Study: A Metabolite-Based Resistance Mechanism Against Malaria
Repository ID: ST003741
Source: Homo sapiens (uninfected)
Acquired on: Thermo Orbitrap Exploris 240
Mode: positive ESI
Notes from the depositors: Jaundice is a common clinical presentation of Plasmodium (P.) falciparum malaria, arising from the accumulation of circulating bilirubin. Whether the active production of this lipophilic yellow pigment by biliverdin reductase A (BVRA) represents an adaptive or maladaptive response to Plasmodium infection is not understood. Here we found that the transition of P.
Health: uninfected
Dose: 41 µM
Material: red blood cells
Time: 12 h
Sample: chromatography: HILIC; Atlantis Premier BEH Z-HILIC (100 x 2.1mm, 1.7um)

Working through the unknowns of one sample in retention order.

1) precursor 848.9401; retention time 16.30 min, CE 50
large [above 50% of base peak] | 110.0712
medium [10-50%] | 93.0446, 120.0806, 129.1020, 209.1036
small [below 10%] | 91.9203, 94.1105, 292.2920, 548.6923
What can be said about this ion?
Low-mass fragments fit 129.1020 C6H13N2O+, 120.0806 C8H10N+, 110.0712 C5H8N3+, 93.0446 C5H5N2+.

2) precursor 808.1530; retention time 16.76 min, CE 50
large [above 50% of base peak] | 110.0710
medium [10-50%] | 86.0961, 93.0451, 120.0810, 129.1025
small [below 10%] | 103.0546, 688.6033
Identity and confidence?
Low-mass fragments fit 129.1025 C6H13N2O+, 120.0810 C8H10N+, 110.0710 C5H8N3+, 103.0546 C8H7+, 93.0451 C5H5N2+, 86.0961 C5H12N+.

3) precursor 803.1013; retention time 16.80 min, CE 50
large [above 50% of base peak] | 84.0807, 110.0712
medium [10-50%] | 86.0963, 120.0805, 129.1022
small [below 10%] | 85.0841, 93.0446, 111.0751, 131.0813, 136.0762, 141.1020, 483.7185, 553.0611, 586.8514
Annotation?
Low-mass fragments fit 141.1020 C7H13N2O+, 131.0813 C5H11N2O2+, 129.1022 C6H13N2O+, 120.0805 C8H10N+, 110.0712 C5H8N3+, 93.0446 C5H5N2+, 86.0963 C5H12N+, 84.0807 C5H10N+. The spectrum may be mixed.

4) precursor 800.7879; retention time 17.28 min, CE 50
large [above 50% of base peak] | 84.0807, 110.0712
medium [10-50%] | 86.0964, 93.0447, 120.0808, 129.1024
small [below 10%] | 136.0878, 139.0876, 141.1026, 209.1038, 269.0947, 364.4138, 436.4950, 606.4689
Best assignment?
Low-mass fragments fit 141.1026 C7H13N2O+, 129.1024 C6H13N2O+, 120.0808 C8H10N+, 110.0712 C5H8N3+, 93.0447 C5H5N2+, 86.0964 C5H12N+, 84.0807 C5H10N+. The spectrum may be mixed.

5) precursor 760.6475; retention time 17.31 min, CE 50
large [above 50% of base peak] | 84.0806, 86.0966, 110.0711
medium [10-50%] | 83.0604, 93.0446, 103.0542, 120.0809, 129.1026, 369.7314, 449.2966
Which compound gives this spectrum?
Low-mass fragments fit 129.1026 C6H13N2O+, 120.0809 C8H10N+, 110.0711 C5H8N3+, 103.0542 C8H7+, 93.0446 C5H5N2+, 86.0966 C5H12N+, 84.0806 C5H10N+, 83.0604 C4H7N2+. The spectrum may be mixed.

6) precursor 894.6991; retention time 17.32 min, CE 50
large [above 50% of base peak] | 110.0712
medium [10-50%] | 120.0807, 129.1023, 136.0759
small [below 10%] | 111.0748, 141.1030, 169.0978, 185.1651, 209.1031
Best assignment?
Low-mass fragments fit 136.0759 C8H10NO+, 129.1023 C6H13N2O+, 120.0807 C8H10N+, 110.0712 C5H8N3+. The spectrum may be mixed.

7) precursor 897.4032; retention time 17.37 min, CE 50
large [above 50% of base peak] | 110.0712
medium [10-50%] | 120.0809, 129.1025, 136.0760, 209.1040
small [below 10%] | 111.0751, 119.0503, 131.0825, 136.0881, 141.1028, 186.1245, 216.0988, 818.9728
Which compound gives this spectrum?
Low-mass fragments fit 136.0760 C8H10NO+, 129.1025 C6H13N2O+, 120.0809 C8H10N+, 110.0712 C5H8N3+. The spectrum may be mixed.

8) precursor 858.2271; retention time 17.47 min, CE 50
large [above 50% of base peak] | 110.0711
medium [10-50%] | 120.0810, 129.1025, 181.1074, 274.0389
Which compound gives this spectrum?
Low-mass fragments fit 129.1025 C6H13N2O+, 120.0810 C8H10N+, 110.0711 C5H8N3+. The spectrum may be mixed.

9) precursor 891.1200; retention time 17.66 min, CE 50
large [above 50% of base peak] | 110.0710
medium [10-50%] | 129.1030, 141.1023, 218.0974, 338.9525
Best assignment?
Low-mass fragments fit 141.1023 C7H13N2O+, 110.0710 C5H8N3+.
